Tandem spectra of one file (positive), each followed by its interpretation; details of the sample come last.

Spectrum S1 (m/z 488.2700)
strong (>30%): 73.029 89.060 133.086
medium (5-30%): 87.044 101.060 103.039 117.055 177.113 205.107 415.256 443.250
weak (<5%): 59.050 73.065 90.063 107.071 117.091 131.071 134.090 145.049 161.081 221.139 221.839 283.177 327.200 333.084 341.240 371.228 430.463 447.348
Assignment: Tentative composition C20H42NO12+. Estimated probability 0.59. Eluted at 2.9 min.
Peaks:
  m/z 443.250 C19H39O11+
  m/z 415.256 C18H39O10+
  m/z 205.107 C9H17O5+
  m/z 131.071 C6H11O3+
  m/z 117.055 C5H9O3+
  m/z 103.039 C4H7O3+
  m/z 101.060 C5H9O2+
  m/z 89.060 C4H9O2+
  m/z 87.044 C4H7O2+
  m/z 73.029 C3H5O2+
Candidates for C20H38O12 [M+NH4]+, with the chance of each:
  O=COCCOCCOCCOCCOCCOCCOCCOCCOCCOC=O (in silico): 0.12
  O=C(O)CCOCCOCCOCCOCCOCCOCCOCCOCCC(=O)O: 0.07
  none of these: 0.81

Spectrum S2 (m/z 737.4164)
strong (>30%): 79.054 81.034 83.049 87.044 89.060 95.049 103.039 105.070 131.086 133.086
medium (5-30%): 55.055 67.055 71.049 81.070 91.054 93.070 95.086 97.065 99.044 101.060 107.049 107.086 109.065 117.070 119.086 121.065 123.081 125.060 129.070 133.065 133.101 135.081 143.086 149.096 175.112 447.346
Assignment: Tentative formulas, best first: C32H65O18+ (100% of fragment height). If right, neutral C32H64O18, [M+H]+. Assuming C32H65O18+: assigned ions: 175.112 C12H15O+, 149.096 C10H13O+, 143.086 C11H11+, 135.081 C9H11O+, 133.065 C9H9O+, 131.086 C10H11+, 129.070 C10H9+, 125.060 C7H9O2+, 123.081 C8H11O+, 121.065 C8H9O+, 119.086 C9H11+, 117.070 C9H9+, 109.065 C7H9O+, 107.086 C8H11+, 107.049 C7H7O+, 105.070 C8H9+, 103.039 C4H7O3+, 101.060 C5H9O2+, 99.044 C5H7O2+, 97.065 C6H9O+, 95.086 C7H11+, 95.049 C6H7O+, 93.070 C7H9+, 91.054 C7H7+, 89.060 C4H9O2+, 87.044 C4H7O2+, 83.049 C5H7O+, 81.070 C6H9+, 81.034 C5H5O+, 79.054 C6H7+, 71.049 C4H7O+, 67.055 C5H7+, 55.055 C4H7+. Eluted at 3.3 min.

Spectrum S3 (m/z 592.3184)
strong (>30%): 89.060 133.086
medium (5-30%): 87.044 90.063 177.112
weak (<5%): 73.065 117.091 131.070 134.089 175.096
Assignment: Tentative composition C24H50NO15+. Estimated probability 0.64. Eluted at 3.0 min.
Peaks:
  m/z 89.060 C4H9O2+
  m/z 87.044 C4H7O2+

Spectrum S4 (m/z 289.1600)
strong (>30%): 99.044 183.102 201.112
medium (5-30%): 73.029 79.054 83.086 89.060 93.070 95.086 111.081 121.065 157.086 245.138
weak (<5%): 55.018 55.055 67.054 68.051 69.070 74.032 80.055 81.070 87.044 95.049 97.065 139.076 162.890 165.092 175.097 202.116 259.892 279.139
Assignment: By mass alone: 157.086 C8H13O3+, 111.081 C7H11O+, 99.044 C5H7O2+, 95.086 C7H11+, 93.070 C7H9+, 89.060 C4H9O2+, 83.086 C6H11+, 79.054 C6H7+, 73.029 C3H5O2+. Eluted at 3.3 min.

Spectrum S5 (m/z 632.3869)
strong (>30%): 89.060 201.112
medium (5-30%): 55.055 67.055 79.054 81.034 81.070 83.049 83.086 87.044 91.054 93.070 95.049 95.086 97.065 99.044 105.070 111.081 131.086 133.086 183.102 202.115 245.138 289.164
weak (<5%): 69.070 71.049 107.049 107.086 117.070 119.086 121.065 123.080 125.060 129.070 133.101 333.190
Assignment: By mass alone: 131.086 C10H11+, 111.081 C7H11O+, 105.070 C8H9+, 99.044 C5H7O2+, 97.065 C6H9O+, 95.086 C7H11+, 95.049 C6H7O+, 93.070 C7H9+, 91.054 C7H7+, 89.060 C4H9O2+, 87.044 C4H7O2+, 83.086 C6H11+, 83.049 C5H7O+, 81.070 C6H9+, 81.034 C5H5O+, 79.054 C6H7+, 67.055 C5H7+, 55.055 C4H7+. Possible markers: 89.060 (polyethylene glycol unit). Eluted at 3.8 min.

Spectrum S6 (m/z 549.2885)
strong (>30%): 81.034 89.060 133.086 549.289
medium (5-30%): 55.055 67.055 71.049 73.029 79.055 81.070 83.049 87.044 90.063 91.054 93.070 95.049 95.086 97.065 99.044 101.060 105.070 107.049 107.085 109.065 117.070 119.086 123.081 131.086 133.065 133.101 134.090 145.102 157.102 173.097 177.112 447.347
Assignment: Tentative composition C24H46NaO12+. This ion alone may not settle the call. Estimated probability 0.64. Eluted at 3.8 min.
Peaks:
  m/z 549.289 C24H46NaO12+ precursor
  m/z 173.097 C12H13O+
  m/z 157.102 C12H13+
  m/z 145.102 C11H13+
  m/z 133.065 C9H9O+
  m/z 131.086 C10H11+
  m/z 123.081 C8H11O+
  m/z 119.086 C9H11+
  m/z 117.070 C9H9+
  m/z 109.065 C7H9O+
  m/z 107.085 C8H11+
  m/z 107.049 C7H7O+
  m/z 105.070 C8H9+
  m/z 101.060 C5H9O2+
  m/z 99.044 C5H7O2+
  m/z 97.065 C6H9O+
  m/z 95.086 C7H11+
  m/z 95.049 C6H7O+
  m/z 93.070 C7H9+
  m/z 91.054 C7H7+
  m/z 89.060 C4H9O2+
  m/z 87.044 C4H7O2+
  m/z 83.049 C5H7O+
  m/z 81.070 C6H9+
  m/z 81.034 C5H5O+
  m/z 79.055 C6H7+
  m/z 73.029 C3H5O2+
  m/z 71.049 C4H7O+
  m/z 67.055 C5H7+
  m/z 55.055 C4H7+

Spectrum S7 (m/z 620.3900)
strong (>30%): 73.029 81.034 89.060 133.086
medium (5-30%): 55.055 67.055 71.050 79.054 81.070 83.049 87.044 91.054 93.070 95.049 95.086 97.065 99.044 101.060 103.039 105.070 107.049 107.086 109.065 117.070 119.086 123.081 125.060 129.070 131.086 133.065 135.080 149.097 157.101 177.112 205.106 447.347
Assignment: By mass alone: 157.101 C12H13+, 149.097 C10H13O+, 131.086 C10H11+, 129.070 C10H9+, 125.060 C7H9O2+, 123.081 C8H11O+, 119.086 C9H11+, 117.070 C9H9+, 109.065 C7H9O+, 107.086 C8H11+, 107.049 C7H7O+, 105.070 C8H9+, 103.039 C4H7O3+, 101.060 C5H9O2+, 99.044 C5H7O2+, 97.065 C6H9O+, 95.086 C7H11+, 95.049 C6H7O+, 93.070 C7H9+, 91.054 C7H7+, 89.060 C4H9O2+, 87.044 C4H7O2+, 83.049 C5H7O+, 81.070 C6H9+, 81.034 C5H5O+, 79.054 C6H7+, 73.029 C3H5O2+, 71.050 C4H7O+, 67.055 C5H7+, 55.055 C4H7+. Possible markers: 89.060 (polyethylene glycol unit). Tentative formulas, best first: C33H54N3O8+ (100% of fragment height). Eluted at 3.2 min.

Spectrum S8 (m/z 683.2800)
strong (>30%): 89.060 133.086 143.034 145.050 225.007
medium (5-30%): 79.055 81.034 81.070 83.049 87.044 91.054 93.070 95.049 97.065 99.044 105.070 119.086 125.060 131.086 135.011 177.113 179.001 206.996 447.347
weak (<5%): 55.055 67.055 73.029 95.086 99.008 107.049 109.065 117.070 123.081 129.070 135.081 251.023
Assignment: By mass alone: 131.086 C10H11+, 125.060 C7H9O2+, 119.086 C9H11+, 105.070 C8H9+, 99.044 C5H7O2+, 97.065 C6H9O+, 95.049 C6H7O+, 93.070 C7H9+, 91.054 C7H7+, 89.060 C4H9O2+, 87.044 C4H7O2+, 83.049 C5H7O+, 81.070 C6H9+, 81.034 C5H5O+, 79.055 C6H7+. Possible markers: 89.060 (polyethylene glycol unit). Eluted at 2.8 min.

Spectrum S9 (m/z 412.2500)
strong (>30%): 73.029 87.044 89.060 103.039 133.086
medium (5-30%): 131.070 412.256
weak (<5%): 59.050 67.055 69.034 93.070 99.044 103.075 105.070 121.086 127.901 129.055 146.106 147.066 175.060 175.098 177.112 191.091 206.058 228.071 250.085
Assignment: By mass alone: 131.070 C6H11O3+, 103.039 C4H7O3+, 89.060 C4H9O2+, 87.044 C4H7O2+, 73.029 C3H5O2+. Possible markers: 89.060 (polyethylene glycol unit). Eluted at 2.8 min.

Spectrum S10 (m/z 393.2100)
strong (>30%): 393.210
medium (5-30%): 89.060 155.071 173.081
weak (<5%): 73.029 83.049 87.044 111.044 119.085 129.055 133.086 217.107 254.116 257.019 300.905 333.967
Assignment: By mass alone: 155.071 C8H11O3+, 129.055 C6H9O3+, 111.044 C6H7O2+, 89.060 C4H9O2+, 87.044 C4H7O2+, 83.049 C5H7O+, 73.029 C3H5O2+. Possible markers: 89.060 (polyethylene glycol unit). Tentative formulas, best first: C16H34NaO9+ (77% of fragment height). Eluted at 3.0 min.

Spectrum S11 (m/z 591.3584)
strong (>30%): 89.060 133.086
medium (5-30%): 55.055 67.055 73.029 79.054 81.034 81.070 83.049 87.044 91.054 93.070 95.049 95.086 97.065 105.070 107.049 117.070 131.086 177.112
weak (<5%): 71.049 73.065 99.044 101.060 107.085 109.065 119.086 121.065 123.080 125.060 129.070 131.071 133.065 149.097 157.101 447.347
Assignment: Tentatively HO-PEG13-OH, OCCOCCOCCOCCOCCOCCOCCOCCOCCOCCOCCOCCOCCO or a related isomer (C26H54O14, [M+H]+). Estimated probability 0.51. Eluted at 3.5 min.
Peaks:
  m/z 131.086 C10H11+
  m/z 119.086 C9H11+
  m/z 117.070 C9H9+
  m/z 107.049 C7H7O+
  m/z 105.070 C8H9+
  m/z 97.065 C6H9O+
  m/z 95.086 C7H11+
  m/z 95.049 C6H7O+
  m/z 93.070 C7H9+
  m/z 91.054 C7H7+
  m/z 89.060 C4H9O2+
  m/z 87.044 C4H7O2+
  m/z 83.049 C5H7O+
  m/z 81.070 C6H9+
  m/z 81.034 C5H5O+
  m/z 79.054 C6H7+
  m/z 73.029 C3H5O2+
  m/z 67.055 C5H7+
  m/z 55.055 C4H7+
Candidates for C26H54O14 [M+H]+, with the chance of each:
  HO-PEG13-OH, OCCOCCOCCOCCOCCOCCOCCOCCOCCOCCOCCOCCOCCO: 0.36
  none of these: 0.64

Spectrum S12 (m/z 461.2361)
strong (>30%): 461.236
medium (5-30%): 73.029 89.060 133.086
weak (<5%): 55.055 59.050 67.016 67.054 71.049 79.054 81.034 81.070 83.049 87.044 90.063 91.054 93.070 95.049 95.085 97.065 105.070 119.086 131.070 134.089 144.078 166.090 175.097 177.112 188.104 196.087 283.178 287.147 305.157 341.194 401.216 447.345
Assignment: By mass alone: 97.065 C6H9O+, 89.060 C4H9O2+, 87.044 C4H7O2+, 81.034 C5H5O+, 73.029 C3H5O2+, 71.049 C4H7O+. Possible markers: 89.060 (polyethylene glycol unit). Eluted at 3.6 min.

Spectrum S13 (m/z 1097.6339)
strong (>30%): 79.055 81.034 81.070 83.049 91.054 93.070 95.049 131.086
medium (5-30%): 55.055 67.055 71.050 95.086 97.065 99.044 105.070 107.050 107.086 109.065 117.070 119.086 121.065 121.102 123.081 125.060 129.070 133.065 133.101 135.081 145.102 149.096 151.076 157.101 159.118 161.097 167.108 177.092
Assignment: By mass alone: 167.108 C10H15O2+, 159.118 C12H15+, 157.101 C12H13+, 151.076 C9H11O2+, 145.102 C11H13+, 135.081 C9H11O+, 131.086 C10H11+, 129.070 C10H9+, 125.060 C7H9O2+, 123.081 C8H11O+, 121.102 C9H13+, 121.065 C8H9O+, 119.086 C9H11+, 117.070 C9H9+, 109.065 C7H9O+, 107.086 C8H11+, 107.050 C7H7O+, 105.070 C8H9+, 97.065 C6H9O+, 95.086 C7H11+, 95.049 C6H7O+, 93.070 C7H9+, 91.054 C7H7+, 83.049 C5H7O+, 81.070 C6H9+, 81.034 C5H5O+, 79.055 C6H7+, 71.050 C4H7O+, 67.055 C5H7+, 55.055 C4H7+. Possible markers: 91.054 (benzyl or tropylium). Eluted at 3.6 min.

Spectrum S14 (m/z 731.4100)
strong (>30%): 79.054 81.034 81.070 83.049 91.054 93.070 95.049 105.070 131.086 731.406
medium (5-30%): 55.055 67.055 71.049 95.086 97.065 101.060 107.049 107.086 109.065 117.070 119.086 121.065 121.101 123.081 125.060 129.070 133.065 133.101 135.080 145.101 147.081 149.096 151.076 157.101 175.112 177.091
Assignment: By mass alone: 157.101 C12H13+, 149.096 C10H13O+, 145.101 C11H13+, 135.080 C9H11O+, 131.086 C10H11+, 129.070 C10H9+, 125.060 C7H9O2+, 123.081 C8H11O+, 121.101 C9H13+, 121.065 C8H9O+, 119.086 C9H11+, 117.070 C9H9+, 109.065 C7H9O+, 107.086 C8H11+, 107.049 C7H7O+, 105.070 C8H9+, 101.060 C5H9O2+, 97.065 C6H9O+, 95.086 C7H11+, 95.049 C6H7O+, 93.070 C7H9+, 91.054 C7H7+, 83.049 C5H7O+, 81.070 C6H9+, 81.034 C5H5O+, 79.054 C6H7+, 71.049 C4H7O+, 67.055 C5H7+, 55.055 C4H7+. Possible markers: 91.054 (benzyl or tropylium). Eluted at 3.2 min.

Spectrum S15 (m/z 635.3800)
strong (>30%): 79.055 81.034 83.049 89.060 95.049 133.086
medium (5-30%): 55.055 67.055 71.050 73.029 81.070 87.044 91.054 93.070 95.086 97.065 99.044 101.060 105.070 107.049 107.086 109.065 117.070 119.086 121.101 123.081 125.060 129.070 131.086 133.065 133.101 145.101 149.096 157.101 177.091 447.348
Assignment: Tentative formulas, best first: C35H55O10+ (100% of fragment height). Assuming C35H55O10+: peaks explained: 447.348 C28H47O4+, 177.091 C11H13O2+, 157.101 C12H13+, 149.096 C10H13O+, 145.101 C11H13+, 133.065 C9H9O+, 131.086 C10H11+, 129.070 C10H9+, 125.060 C7H9O2+, 123.081 C8H11O+, 121.101 C9H13+, 119.086 C9H11+, 117.070 C9H9+, 109.065 C7H9O+, 107.086 C8H11+, 107.049 C7H7O+, 105.070 C8H9+, 101.060 C5H9O2+, 99.044 C5H7O2+, 97.065 C6H9O+, 95.086 C7H11+, 95.049 C6H7O+, 93.070 C7H9+, 91.054 C7H7+, 87.044 C4H7O2+, 83.049 C5H7O+, 81.070 C6H9+, 81.034 C5H5O+, 79.055 C6H7+, 73.029 C3H5O2+, 71.050 C4H7O+, 67.055 C5H7+, 55.055 C4H7+. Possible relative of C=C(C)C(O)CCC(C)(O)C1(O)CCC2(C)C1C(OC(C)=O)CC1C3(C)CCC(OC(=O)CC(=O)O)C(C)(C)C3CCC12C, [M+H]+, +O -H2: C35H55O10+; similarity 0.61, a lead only. Eluted at 3.6 min.

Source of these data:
MS platform: Q Exactive
Run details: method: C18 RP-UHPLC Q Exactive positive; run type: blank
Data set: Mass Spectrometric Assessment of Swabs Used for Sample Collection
